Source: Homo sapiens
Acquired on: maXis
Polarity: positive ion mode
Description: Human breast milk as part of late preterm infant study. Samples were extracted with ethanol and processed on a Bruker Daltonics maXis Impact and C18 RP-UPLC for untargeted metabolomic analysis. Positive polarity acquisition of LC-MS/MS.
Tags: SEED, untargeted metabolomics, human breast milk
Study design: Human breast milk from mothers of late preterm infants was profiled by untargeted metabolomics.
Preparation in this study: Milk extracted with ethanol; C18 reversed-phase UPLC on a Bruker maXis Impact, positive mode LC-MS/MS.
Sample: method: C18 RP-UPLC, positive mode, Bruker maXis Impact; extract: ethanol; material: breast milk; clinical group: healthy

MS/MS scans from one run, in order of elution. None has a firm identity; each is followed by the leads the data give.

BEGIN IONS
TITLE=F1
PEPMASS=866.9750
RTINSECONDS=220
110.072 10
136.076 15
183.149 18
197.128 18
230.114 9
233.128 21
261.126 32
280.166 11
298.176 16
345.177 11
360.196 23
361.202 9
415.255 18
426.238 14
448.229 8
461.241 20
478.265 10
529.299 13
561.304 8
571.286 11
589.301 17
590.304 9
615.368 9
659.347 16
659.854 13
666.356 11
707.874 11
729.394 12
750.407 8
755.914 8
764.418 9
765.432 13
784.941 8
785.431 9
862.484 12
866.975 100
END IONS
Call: Small ions: 136.076 C8H10NO+, 110.072 C5H8N3+. No formula scored well. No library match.

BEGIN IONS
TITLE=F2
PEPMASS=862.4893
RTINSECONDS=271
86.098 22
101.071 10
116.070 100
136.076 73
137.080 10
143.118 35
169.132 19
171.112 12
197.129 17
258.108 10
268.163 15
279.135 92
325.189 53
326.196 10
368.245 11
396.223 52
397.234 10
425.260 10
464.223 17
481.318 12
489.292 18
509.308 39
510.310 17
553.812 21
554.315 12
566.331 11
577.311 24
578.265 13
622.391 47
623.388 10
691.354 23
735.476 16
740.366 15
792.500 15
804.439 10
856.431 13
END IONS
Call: Small ions: 136.076 C8H10NO+, 116.070 C5H10NO2+, 101.071 C4H9N2O+. No formula scored well. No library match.

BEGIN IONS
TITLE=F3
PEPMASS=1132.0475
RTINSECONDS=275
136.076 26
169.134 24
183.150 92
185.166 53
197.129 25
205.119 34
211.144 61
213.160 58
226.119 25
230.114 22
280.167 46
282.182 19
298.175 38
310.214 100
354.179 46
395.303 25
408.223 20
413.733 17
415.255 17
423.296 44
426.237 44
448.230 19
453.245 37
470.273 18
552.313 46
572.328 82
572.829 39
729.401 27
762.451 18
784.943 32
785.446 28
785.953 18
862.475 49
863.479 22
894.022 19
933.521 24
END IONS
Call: Small ions: 169.134 C9H17N2O+, 136.076 C8H10NO+. No formula scored well. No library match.

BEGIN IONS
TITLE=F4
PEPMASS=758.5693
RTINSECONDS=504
146.982 15
184.074 100 C5H15NO4P+
185.075 6
551.503 7 C35H67O4+
573.484 9
697.478 10
698.482 4
756.551 17
758.569 8 C42H81NO8P+ precursor
END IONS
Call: Probably PC 34:2, C42H80NO8P, as [M+H]+. This ion alone may not settle the call. (p = 0.84)
